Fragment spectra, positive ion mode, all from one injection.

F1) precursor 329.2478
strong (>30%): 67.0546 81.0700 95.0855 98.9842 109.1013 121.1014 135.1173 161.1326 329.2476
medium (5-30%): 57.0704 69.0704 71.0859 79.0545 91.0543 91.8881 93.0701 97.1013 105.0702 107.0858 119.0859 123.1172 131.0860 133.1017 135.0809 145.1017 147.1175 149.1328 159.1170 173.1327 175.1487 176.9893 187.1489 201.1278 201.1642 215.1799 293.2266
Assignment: Composition C22H33O2+; not identified further. Likely class: Fatty Acyls. Confidence 1.00. Observed at 6.6 min.
Fragment ions: 329.2476: precursor; 293.2266: C22H29+; 215.1799: C16H23+; 201.1642: C15H21+; 201.1278: C14H17O+; 187.1489: C14H19+; 175.1487: C13H19+; 173.1327: C13H17+; 161.1326: C12H17+; 159.1170: C12H15+; 149.1328: C11H17+; 147.1175: C11H15+; 145.1017: C11H13+; 135.1173: C10H15+; 135.0809: C9H11O+; 133.1017: C10H13+; 131.0860: C10H11+; 123.1172: C9H15+; 121.1014: C9H13+; 119.0859: C9H11+; 109.1013: C8H13+; 107.0858: C8H11+; 105.0702: C8H9+; 97.1013: C7H13+; 95.0855: C7H11+; 93.0701: C7H9+; 91.0543: C7H7+; 81.0700: C6H9+; 79.0545: C6H7+; 71.0859: C5H11+; 69.0704: C5H9+; 67.0546: C5H7+; 57.0704: C4H9+

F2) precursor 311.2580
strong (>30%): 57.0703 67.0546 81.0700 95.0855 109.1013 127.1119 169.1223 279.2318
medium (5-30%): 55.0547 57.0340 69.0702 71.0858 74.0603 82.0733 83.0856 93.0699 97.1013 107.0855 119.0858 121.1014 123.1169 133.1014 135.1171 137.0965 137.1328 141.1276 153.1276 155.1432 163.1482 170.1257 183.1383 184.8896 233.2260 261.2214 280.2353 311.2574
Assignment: Probably FA 18:2;O methyl ester, C19H34O3, as [M+H]+. Confidence 0.77. Observed at 6.6 min.
Fragment ions: 311.2574: precursor; 279.2318: C18H31O2+; 261.2214: C18H29O+; 233.2260: C17H29+; 183.1383: C11H19O2+; 169.1223: C10H17O2+; 163.1482: C12H19+; 155.1432: C10H19O+; 153.1276: C10H17O+; 141.1276: C9H17O+; 137.1328: C10H17+; 137.0965: C9H13O+; 135.1171: C10H15+; 133.1014: C10H13+; 127.1119: C8H15O+; 123.1169: C9H15+; 121.1014: C9H13+; 119.0858: C9H11+; 109.1013: C8H13+; 107.0855: C8H11+; 97.1013: C7H13+; 95.0855: C7H11+; 93.0699: C7H9+; 83.0856: C6H11+; 81.0700: C6H9+; 71.0858: C5H11+; 69.0702: C5H9+; 67.0546: C5H7+; 57.0703: C4H9+; 57.0340: C3H5O+; 55.0547: C4H7+

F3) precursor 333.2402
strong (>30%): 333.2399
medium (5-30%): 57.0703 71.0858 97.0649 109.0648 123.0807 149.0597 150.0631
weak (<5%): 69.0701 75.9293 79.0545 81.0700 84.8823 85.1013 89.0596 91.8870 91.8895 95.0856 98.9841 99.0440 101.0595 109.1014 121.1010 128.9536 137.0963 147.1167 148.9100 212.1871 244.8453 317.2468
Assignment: Best ion formula, uncertain: C19H34NaO3+. Another ion of the same compound would help confirm this. Confidence 0.76. Observed at 6.6 min.
Fragment ions: 333.2399: precursor; 147.1167: C11H15+; 137.0963: C9H13O+; 123.0807: C8H11O+; 121.1010: C9H13+; 109.1014: C8H13+; 109.0648: C7H9O+; 101.0595: C5H9O2+; 99.0440: C5H7O2+; 97.0649: C6H9O+; 95.0856: C7H11+; 85.1013: C6H13+; 81.0700: C6H9+; 79.0545: C6H7+; 71.0858: C5H11+; 69.0701: C5H9+; 57.0703: C4H9+

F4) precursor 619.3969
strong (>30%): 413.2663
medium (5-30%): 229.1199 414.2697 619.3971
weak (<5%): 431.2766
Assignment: Likely formula C37H56O6 ([M+Na]+, ion C37H56NaO6+). Likely class: Steroids and steroid derivatives. Confidence 0.83. Observed at 6.6 min.
Fragment ions: 619.3971: precursor; 413.2663: C24H38NaO4+; 229.1199: C13H18NaO2+
Possible structures for C37H56O6 [M+Na]+ (probability): CC(C)Cc1ccc(C(C)C(=O)OC2CCC3(C)C(C2)CC(O)C2C3CC(O)C3(C)C(C(C)CCC(=O)O)CCC23)cc1 (in silico), p=12%; other, p=88%

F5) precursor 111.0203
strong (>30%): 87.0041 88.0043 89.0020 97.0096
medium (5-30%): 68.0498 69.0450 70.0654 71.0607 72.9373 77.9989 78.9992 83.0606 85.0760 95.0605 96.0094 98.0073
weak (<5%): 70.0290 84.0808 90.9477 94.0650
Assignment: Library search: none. Formula: undetermined. Observed at 6.6 min.

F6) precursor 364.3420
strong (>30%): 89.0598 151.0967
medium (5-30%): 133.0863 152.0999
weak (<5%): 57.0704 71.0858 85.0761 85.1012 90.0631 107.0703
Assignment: [M+NH4]+ of C20H42O4; a weak lead is 2-[2-(2-tetradecoxyethoxy)ethoxy]ethanol, CCCCCCCCCCCCCCOCCOCCOCCO or something close to it. Likely class: Organooxygen compounds. Confidence 0.59. Observed at 6.7 min.
Fragment ions: 151.0967: C6H15O4+; 107.0703: C4H11O3+
Possible structures for C20H42O4 [M+NH4]+ (probability): 2-[2-(2-tetradecoxyethoxy)ethoxy]ethanol, CCCCCCCCCCCCCCOCCOCCOCCO, p=59%; other, p=41%

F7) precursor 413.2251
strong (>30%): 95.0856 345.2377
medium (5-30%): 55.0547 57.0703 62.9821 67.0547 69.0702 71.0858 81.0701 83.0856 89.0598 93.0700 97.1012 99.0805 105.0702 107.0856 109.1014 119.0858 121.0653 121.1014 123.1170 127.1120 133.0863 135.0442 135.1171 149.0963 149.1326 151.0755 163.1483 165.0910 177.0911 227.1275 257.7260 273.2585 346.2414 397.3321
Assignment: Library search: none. Formula: undetermined. Fragments with one fitting formula: 163.1483 C12H19+, 149.1326 C11H17+, 149.0963 C10H13O+, 135.1171 C10H15+, 133.0863 C6H13O3+, 127.1120 C8H15O+, 123.1170 C9H15+, 121.1014 C9H13+, 121.0653 C8H9O+, 119.0858 C9H11+, 109.1014 C8H13+, 107.0856 C8H11+, 105.0702 C8H9+, 99.0805 C6H11O+, 97.1012 C7H13+, 95.0856 C7H11+, 93.0700 C7H9+, 89.0598 C4H9O2+, 83.0856 C6H11+, 81.0701 C6H9+, 71.0858 C5H11+, 69.0702 C5H9+, 67.0547 C5H7+, 57.0703 C4H9+, 55.0547 C4H7+. Observed at 6.7 min.

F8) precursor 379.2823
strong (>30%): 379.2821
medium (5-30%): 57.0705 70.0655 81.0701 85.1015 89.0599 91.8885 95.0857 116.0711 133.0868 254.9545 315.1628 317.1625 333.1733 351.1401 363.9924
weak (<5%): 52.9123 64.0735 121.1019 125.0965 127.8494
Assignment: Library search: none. Formula: undetermined. Fragments with one fitting formula: 125.0965 C8H13O+, 116.0711 C5H10NO2+, 95.0857 C7H11+, 89.0599 C4H9O2+, 85.1015 C6H13+, 81.0701 C6H9+, 70.0655 C4H8N+, 57.0705 C4H9+. Commonly read as 89.0599 (polyethylene glycol unit), 70.0655 (proline immonium), though other structures fit. Observed at 6.7 min.

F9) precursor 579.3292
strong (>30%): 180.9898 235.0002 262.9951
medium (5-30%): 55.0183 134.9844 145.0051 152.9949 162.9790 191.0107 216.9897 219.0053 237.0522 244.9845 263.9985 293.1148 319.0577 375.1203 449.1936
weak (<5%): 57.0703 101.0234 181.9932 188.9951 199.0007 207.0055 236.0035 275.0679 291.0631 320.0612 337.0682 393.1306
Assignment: Likely formula C28H51O10P ([M+H]+, ion C28H52O10P+). Confidence 0.86. Observed at 6.7 min.
Fragment ions: 449.1936: C20H34O9P+; 393.1306: C16H26O9P+; 293.1148: C12H22O6P+; 262.9951: C8H8O8P+; 244.9845: C8H6O7P+; 237.0522: C8H14O6P+; 235.0002: C7H8O7P+; 219.0053: C7H8O6P+; 216.9897: C7H6O6P+; 207.0055: C6H8O6P+; 191.0107: C6H8O5P+; 180.9898: C4H6O6P+; 162.9790: C4H4O5P+; 152.9949: C3H6O5P+; 145.0051: C5H6O3P+; 134.9844: C3H4O4P+; 57.0703: C4H9+; 55.0183: C3H3O+
Possible structures for C28H51O10P [M+H]+ (probability): CCCCOC(=O)CC(C(=O)OCCCC)P(=O)(OCCCC)C(CC(=O)OCCCC)C(=O)OCCCC (in silico), p=18%; other, p=82%

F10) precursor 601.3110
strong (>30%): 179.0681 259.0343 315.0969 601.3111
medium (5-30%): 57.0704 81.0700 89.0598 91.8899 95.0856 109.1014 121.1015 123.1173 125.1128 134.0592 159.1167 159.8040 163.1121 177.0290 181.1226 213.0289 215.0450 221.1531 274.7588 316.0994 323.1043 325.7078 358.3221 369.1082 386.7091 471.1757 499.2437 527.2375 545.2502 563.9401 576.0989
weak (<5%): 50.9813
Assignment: Likely formula C28H51O10P ([M+Na]+, ion C28H51NaO10P+). Confidence 0.70. Observed at 6.7 min.
Fragment ions: 601.3111: precursor; 545.2502: C24H43NaO10P+; 527.2375: C24H41NaO9P+; 499.2437: C23H41NaO8P+; 471.1757: C20H33NaO9P+; 369.1082: C15H23NaO7P+; 315.0969: C12H21NaO6P+; 259.0343: C8H13NaO6P+; 221.1531: C14H21O2+; 215.0450: C7H13NaO4P+; 213.0289: C7H11NaO4P+; 181.1226: C11H17O2+; 179.0681: C8H12NaO3+; 177.0290: C4H11NaO4P+; 163.1121: C11H15O+; 159.1167: C12H15+; 123.1173: C9H15+; 121.1015: C9H13+; 109.1014: C8H13+; 95.0856: C7H11+; 89.0598: C4H9O2+; 81.0700: C6H9+; 57.0704: C4H9+

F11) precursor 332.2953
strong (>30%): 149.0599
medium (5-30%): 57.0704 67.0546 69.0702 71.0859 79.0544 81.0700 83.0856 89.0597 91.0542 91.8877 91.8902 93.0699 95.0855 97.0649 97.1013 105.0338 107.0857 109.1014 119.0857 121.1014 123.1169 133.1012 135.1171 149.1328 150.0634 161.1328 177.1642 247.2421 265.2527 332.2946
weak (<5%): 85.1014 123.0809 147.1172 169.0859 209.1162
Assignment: Composition C22H38NO+; not identified further. Confidence 0.95. Observed at 6.7 min.
Fragment ions: 332.2946: precursor; 265.2527: C18H33O+; 247.2421: C18H31+; 177.1642: C13H21+; 161.1328: C12H17+; 149.1328: C11H17+; 147.1172: C11H15+; 135.1171: C10H15+; 133.1012: C10H13+; 123.1169: C9H15+; 123.0809: C8H11O+; 121.1014: C9H13+; 119.0857: C9H11+; 109.1014: C8H13+; 107.0857: C8H11+; 105.0338: C7H5O+; 97.1013: C7H13+; 97.0649: C6H9O+; 95.0855: C7H11+; 93.0699: C7H9+; 91.0542: C7H7+; 83.0856: C6H11+; 81.0700: C6H9+; 79.0544: C6H7+; 71.0859: C5H11+; 69.0702: C5H9+; 67.0546: C5H7+; 57.0704: C4H9+

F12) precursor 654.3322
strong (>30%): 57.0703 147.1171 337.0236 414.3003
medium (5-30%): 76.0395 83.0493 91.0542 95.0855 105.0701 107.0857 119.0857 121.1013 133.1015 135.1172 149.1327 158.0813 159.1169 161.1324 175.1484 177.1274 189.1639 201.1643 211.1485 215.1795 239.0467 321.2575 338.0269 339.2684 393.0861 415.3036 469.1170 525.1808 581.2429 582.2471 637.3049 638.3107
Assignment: Best ion formula, uncertain: C33H54NO8P2+. Confidence 0.54. Observed at 6.7 min.
Fragment ions: 637.3049: C33H51O8P2+; 581.2429: C29H43O8P2+; 525.1808: C25H35O8P2+; 469.1170: C21H27O8P2+; 414.3003: C26H40NO3+; 393.0861: C15H23O8P2+; 339.2684: C24H35O+; 337.0236: C11H15O8P2+; 321.2575: C24H33+; 239.0467: C11H12O4P+; 215.1795: C16H23+; 211.1485: C16H19+; 201.1643: C15H21+; 189.1639: C14H21+; 177.1274: C12H17O+; 175.1484: C13H19+; 161.1324: C12H17+; 159.1169: C12H15+; 158.0813: C7H12NO3+; 149.1327: C11H17+; 147.1171: C11H15+; 135.1172: C10H15+; 133.1015: C10H13+; 121.1013: C9H13+; 119.0857: C9H11+; 107.0857: C8H11+; 105.0701: C8H9+; 95.0855: C7H11+; 91.0542: C7H7+; 83.0493: C5H7O+; 57.0703: C4H9+

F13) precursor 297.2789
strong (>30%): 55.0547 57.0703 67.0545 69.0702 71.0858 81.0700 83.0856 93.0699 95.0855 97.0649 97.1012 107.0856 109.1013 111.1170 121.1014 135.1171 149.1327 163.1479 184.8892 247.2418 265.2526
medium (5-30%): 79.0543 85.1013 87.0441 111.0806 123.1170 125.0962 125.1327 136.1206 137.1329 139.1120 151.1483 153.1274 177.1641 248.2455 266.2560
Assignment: Tentatively the lipid FA 18:1 methyl ester (C19H36O2, [M+H]+). Confidence 0.64. Observed at 6.7 min.
Fragment ions: 265.2526: C18H33O+; 247.2418: C18H31+; 163.1479: C12H19+; 153.1274: C10H17O+; 151.1483: C11H19+; 149.1327: C11H17+; 139.1120: C9H15O+; 137.1329: C10H17+; 135.1171: C10H15+; 125.1327: C9H17+; 125.0962: C8H13O+; 123.1170: C9H15+; 121.1014: C9H13+; 111.1170: C8H15+; 111.0806: C7H11O+; 109.1013: C8H13+; 107.0856: C8H11+; 97.1012: C7H13+; 97.0649: C6H9O+; 95.0855: C7H11+; 93.0699: C7H9+; 87.0441: C4H7O2+; 85.1013: C6H13+; 83.0856: C6H11+; 81.0700: C6H9+; 79.0543: C6H7+; 71.0858: C5H11+; 69.0702: C5H9+; 67.0545: C5H7+; 57.0703: C4H9+; 55.0547: C4H7+

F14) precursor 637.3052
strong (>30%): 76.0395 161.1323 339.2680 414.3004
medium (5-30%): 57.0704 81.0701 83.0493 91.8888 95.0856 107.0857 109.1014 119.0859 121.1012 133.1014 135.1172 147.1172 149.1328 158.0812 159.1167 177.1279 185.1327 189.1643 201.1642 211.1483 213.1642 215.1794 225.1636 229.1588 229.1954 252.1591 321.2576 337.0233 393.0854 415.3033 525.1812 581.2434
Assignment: Best ion formula, uncertain: C33H51O8P2+. Another ion of the same compound would help confirm this. Confidence 0.69. Observed at 6.8 min.
Fragment ions: 581.2434: C29H43O8P2+; 525.1812: C25H35O8P2+; 393.0854: C15H23O8P2+; 339.2680: C24H35O+; 337.0233: C11H15O8P2+; 321.2576: C24H33+; 229.1954: C17H25+; 229.1588: C16H21O+; 225.1636: C17H21+; 215.1794: C16H23+; 213.1642: C16H21+; 211.1483: C16H19+; 201.1642: C15H21+; 189.1643: C14H21+; 185.1327: C14H17+; 177.1279: C12H17O+; 161.1323: C12H17+; 159.1167: C12H15+; 149.1328: C11H17+; 147.1172: C11H15+; 135.1172: C10H15+; 133.1014: C10H13+; 121.1012: C9H13+; 119.0859: C9H11+; 109.1014: C8H13+; 107.0857: C8H11+; 95.0856: C7H11+; 83.0493: C5H7O+; 81.0701: C6H9+; 57.0704: C4H9+

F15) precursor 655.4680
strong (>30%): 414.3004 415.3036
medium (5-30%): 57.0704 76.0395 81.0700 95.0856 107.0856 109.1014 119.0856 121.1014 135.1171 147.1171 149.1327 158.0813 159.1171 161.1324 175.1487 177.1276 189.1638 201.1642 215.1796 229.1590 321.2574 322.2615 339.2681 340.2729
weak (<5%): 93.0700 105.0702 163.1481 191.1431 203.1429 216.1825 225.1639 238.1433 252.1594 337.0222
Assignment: Likely formula C39H59NO6 ([M+NH4]+, ion C39H63N2O6+). Likely class: Steroids and steroid derivatives. Confidence 0.78. Observed at 6.8 min.
Fragment ions: 414.3004: C26H40NO3+; 339.2681: C24H35O+; 321.2574: C24H33+; 252.1594: C14H22NO3+; 238.1433: C13H20NO3+; 229.1590: C16H21O+; 225.1639: C17H21+; 215.1796: C16H23+; 203.1429: C14H19O+; 201.1642: C15H21+; 191.1431: C13H19O+; 189.1638: C14H21+; 177.1276: C12H17O+; 175.1487: C13H19+; 163.1481: C12H19+; 161.1324: C12H17+; 159.1171: C12H15+; 158.0813: C7H12NO3+; 149.1327: C11H17+; 147.1171: C11H15+; 135.1171: C10H15+; 121.1014: C9H13+; 119.0856: C9H11+; 109.1014: C8H13+; 107.0856: C8H11+; 105.0702: C8H9+; 95.0856: C7H11+; 93.0700: C7H9+; 81.0700: C6H9+; 76.0395: C2H6NO2+; 57.0704: C4H9+
Possible structures for C39H59NO6 [M+NH4]+ (probability): CC(C)Cc1ccc(C(C)C(=O)OC2CCC3(C)C(C2)CC(O)C2C3CCC3(C)C(C(C)CCC(=O)NCC(=O)O)CCC23)cc1 (in silico), p=10%; CC(C)Cc1ccc(C(C)C(=O)OC2CC3CC(O)CCC3(C)C3CCC4(C)C(C(C)CCC(=O)NCC(=O)O)CCC4C23)cc1 (in silico), p=4%; other, p=86%

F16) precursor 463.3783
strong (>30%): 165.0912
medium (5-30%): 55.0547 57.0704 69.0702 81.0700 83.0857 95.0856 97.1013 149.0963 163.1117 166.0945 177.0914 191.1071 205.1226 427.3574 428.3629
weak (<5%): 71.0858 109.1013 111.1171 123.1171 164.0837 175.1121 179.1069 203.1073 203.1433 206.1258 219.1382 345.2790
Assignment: [M+H]+ of C29H50O4; a weak lead is Cc1c(C)c2c(c(C)c1O)CCC(C)(CCCC(C)CCCC(C)(O)CCCC(C)(C)O)O2 or something close to it. Likely class: Prenol lipids. Confidence 0.51. Observed at 6.8 min.
Fragment ions: 427.3574: C29H47O2+; 219.1382: C14H19O2+; 205.1226: C13H17O2+; 203.1073: C13H15O2+; 191.1071: C12H15O2+; 177.0914: C11H13O2+; 165.0912: C10H13O2+; 163.1117: C11H15O+; 149.0963: C10H13O+; 97.1013: C7H13+; 95.0856: C7H11+; 83.0857: C6H11+; 81.0700: C6H9+; 69.0702: C5H9+; 57.0704: C4H9+; 55.0547: C4H7+
Possible structures for C29H50O4 [M+H]+ (probability): Cc1c(C)c2c(c(C)c1O)CCC(C)(CCCC(C)CCCC(C)(O)CCCC(C)(C)O)O2, p=15%; Cc1c(C)c2c(c(C)c1O)CCC(C)(CCCC(C)CC(O)CC(C)CCCC(C)(C)O)O2, p=5%; other, p=80%

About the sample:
Organism or sample type: Homo sapiens
MS platform: Q Exactive
Study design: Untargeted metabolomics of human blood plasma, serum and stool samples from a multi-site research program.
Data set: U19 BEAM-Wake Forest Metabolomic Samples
Keywords: Serum, Plasma, Fecal
